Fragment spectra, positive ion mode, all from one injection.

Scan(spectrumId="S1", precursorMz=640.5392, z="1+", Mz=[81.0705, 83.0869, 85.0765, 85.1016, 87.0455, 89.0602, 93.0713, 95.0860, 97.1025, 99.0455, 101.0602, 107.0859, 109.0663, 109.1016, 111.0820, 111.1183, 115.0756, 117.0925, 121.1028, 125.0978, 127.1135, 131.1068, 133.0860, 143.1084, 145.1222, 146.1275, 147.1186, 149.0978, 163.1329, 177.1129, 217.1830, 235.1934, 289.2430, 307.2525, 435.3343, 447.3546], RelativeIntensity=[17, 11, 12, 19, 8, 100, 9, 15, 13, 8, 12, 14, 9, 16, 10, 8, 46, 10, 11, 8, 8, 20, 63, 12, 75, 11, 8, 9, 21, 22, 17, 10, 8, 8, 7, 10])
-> By mass alone: 163.1329 C8H19O3+, 133.0860 C6H13O3+, 131.1068 C7H15O2+, 115.0756 C6H11O2+, 109.1016 C8H13+, 107.0859 C8H11+, 101.0602 C5H9O2+, 95.0860 C7H11+, 89.0602 C4H9O2+, 85.1016 C6H13+, 85.0765 C4H9N2+, 81.0705 C6H9+. Possible markers: 133.0860 (polyethylene glycol unit), 89.0602 (polyethylene glycol unit). RT 5.8 min.

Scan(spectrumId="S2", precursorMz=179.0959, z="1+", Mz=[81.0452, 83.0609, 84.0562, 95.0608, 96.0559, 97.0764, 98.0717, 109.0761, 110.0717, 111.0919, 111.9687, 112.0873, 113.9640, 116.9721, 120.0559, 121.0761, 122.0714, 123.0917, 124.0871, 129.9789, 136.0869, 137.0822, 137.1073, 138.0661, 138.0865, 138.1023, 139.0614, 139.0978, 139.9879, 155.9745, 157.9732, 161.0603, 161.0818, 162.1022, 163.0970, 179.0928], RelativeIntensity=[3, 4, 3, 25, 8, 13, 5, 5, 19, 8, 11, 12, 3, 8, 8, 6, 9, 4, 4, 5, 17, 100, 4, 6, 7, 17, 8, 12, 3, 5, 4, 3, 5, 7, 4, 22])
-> No confident match or formula. RT 5.8 min.

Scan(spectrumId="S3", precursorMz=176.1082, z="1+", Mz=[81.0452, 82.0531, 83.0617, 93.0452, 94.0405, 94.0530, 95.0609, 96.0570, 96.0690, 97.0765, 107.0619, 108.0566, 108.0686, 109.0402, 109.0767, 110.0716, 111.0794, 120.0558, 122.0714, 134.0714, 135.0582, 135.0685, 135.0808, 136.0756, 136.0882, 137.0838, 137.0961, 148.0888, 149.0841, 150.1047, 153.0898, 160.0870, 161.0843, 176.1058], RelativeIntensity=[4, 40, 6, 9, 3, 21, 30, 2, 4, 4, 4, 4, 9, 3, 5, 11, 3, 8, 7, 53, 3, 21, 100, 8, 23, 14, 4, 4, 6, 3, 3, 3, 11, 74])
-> Best ion formula, uncertain: C11H14NO+. RT 5.9 min.
Peaks:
- m/z 176.1058 C11H14NO+ (precursor)
- m/z 161.0843 C10H11NO+•
- m/z 137.0838 C8H11NO+•
- m/z 136.0882 C9H12O+•
- m/z 136.0756 C8H10NO+ (C3H4 lost)

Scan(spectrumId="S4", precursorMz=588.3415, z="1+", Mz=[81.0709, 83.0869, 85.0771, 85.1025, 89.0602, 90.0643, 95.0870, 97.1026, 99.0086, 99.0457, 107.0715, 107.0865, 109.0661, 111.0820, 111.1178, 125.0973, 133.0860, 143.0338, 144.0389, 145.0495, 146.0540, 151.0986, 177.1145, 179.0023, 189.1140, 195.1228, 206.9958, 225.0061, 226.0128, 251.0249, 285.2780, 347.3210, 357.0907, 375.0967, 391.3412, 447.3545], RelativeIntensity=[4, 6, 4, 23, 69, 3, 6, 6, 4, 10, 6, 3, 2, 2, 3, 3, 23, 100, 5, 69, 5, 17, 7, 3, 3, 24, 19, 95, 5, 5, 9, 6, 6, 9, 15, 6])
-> By mass alone: 133.0860 C6H13O3+, 89.0602 C4H9O2+. Possible markers: 133.0860 (polyethylene glycol unit), 89.0602 (polyethylene glycol unit). RT 5.9 min.

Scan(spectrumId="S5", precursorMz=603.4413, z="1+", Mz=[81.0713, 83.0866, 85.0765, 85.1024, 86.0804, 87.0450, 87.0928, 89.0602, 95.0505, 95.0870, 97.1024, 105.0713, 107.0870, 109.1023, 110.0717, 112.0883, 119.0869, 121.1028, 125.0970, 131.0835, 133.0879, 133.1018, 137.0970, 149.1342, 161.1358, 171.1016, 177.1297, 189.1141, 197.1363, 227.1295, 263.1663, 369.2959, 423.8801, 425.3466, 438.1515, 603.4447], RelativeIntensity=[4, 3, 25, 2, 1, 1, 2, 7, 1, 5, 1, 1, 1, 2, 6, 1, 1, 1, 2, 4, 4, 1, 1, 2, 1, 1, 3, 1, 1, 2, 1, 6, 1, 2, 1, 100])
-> Best ion formula, uncertain: C31H64NaO9+. Another ion of the same compound would help confirm this. RT 5.9 min.

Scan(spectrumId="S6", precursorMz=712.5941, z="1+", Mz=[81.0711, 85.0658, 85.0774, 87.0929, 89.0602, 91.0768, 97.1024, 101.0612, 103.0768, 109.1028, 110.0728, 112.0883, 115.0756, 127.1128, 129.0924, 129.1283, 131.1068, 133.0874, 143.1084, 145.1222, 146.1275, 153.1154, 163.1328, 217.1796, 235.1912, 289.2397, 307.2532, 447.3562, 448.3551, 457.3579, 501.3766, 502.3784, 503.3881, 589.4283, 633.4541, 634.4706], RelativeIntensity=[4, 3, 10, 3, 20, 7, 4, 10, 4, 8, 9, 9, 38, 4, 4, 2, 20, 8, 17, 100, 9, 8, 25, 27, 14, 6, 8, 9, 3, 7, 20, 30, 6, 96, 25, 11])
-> By mass alone: 163.1328 C8H19O3+, 131.1068 C7H15O2+, 115.0756 C6H11O2+, 89.0602 C4H9O2+. Possible markers: 89.0602 (polyethylene glycol unit). RT 6.0 min.

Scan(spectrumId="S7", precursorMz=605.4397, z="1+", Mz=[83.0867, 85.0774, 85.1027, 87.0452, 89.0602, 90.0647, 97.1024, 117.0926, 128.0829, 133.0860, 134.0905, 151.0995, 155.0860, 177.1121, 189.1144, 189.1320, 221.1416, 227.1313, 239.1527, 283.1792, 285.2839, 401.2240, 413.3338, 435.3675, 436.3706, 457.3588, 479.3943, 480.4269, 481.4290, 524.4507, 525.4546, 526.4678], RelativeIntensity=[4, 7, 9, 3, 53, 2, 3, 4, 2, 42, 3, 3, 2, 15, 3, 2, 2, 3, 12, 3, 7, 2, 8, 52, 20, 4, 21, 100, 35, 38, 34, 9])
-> By mass alone: 133.0860 C6H13O3+, 89.0602 C4H9O2+. Possible markers: 133.0860 (polyethylene glycol unit), 89.0602 (polyethylene glycol unit). RT 6.0 min.

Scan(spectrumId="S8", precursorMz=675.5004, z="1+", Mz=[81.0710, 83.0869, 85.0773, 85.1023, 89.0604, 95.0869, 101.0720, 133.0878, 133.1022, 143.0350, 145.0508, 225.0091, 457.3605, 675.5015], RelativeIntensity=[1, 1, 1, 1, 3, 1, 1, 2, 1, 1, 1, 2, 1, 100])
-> Best ion formula, uncertain: C35H72NaO10+. Another ion of the same compound would help confirm this. RT 6.0 min.

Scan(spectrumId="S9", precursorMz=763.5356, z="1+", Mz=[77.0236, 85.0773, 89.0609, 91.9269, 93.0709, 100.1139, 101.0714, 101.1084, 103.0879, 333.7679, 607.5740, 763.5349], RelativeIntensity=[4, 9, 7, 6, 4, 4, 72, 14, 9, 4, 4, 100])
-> By mass alone: 101.0714 C4H9N2O+, 77.0236 C2H5O3+. RT 6.1 min.

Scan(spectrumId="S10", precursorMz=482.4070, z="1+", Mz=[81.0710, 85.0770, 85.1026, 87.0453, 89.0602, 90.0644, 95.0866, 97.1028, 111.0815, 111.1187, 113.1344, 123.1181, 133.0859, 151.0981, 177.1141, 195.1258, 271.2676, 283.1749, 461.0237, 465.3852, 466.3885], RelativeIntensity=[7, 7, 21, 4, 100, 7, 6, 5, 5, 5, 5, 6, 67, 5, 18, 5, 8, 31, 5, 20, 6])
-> Best ion formula, uncertain: C25H56NO7+. A better scan would help confirm this. RT 6.1 min.
Candidates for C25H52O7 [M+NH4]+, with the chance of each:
- CCCCCCCCCCCCCOCCOCCOCCOCCOCCOCCO: 24%
- CC(C)CCCCCCCCCCOCCOCCOCCOCCOCCOCCO: 8%
- something else: 68%
Peaks:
- m/z 283.1749 C12H27O7+
- m/z 111.0815 C7H11O+
- m/z 95.0866 C7H11+
- m/z 81.0710 C6H9+

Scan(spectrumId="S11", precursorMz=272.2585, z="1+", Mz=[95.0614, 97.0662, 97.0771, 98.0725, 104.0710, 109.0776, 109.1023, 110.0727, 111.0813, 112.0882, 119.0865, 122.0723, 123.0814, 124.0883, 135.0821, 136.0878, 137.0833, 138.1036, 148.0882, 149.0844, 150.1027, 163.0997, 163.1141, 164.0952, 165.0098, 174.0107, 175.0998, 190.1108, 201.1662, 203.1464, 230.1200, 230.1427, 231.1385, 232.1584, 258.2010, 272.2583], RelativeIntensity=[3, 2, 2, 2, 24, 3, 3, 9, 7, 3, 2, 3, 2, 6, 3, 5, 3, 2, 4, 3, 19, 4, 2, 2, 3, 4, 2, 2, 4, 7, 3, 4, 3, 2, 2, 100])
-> Best ion formula, uncertain: C16H34NO2+. A better scan would help confirm this. RT 6.7 min.

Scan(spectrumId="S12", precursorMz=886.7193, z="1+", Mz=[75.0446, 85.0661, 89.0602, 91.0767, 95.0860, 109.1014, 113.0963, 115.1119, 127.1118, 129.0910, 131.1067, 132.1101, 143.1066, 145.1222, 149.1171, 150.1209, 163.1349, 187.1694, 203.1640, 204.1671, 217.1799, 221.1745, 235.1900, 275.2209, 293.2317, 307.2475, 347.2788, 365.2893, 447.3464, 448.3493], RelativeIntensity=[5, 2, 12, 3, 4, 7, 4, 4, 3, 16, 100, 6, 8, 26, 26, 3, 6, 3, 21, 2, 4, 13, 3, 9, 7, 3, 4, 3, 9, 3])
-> By mass alone: 149.1171 C7H17O3+, 109.1014 C8H13+, 89.0602 C4H9O2+. RT 6.8 min.

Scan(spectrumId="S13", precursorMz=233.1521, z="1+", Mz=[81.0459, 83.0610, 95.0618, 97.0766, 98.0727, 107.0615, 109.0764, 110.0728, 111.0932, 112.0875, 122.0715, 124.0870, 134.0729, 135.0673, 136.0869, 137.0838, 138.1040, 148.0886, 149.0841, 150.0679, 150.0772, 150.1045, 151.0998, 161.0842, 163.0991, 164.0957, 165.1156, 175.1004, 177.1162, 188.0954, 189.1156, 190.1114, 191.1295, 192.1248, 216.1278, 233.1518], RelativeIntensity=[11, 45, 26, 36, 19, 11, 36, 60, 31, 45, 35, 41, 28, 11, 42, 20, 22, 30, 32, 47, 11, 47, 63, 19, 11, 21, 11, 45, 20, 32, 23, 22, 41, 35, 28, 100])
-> Best ion formula, uncertain: C11H17N6+. Another ion of the same compound would help confirm this. RT 7.1 min.

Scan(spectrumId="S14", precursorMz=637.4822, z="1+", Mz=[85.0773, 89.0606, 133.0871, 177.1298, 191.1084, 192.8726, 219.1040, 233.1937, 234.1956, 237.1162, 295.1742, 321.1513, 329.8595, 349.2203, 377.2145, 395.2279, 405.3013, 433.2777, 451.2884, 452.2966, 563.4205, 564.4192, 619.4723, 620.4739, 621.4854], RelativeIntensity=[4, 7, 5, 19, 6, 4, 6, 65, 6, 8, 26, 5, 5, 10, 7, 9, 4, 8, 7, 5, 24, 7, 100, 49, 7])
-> Neutral losses: H2O to 619.4723. By mass alone: 89.0606 C4H9O2+. RT 7.2 min.

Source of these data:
Sample origin: Homo sapiens
MS platform: Q Exactive
Preparation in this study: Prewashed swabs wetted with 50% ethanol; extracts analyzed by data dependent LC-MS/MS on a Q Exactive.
Material: skin and surface swab
Extract: 50% ethanol swab
Dataset: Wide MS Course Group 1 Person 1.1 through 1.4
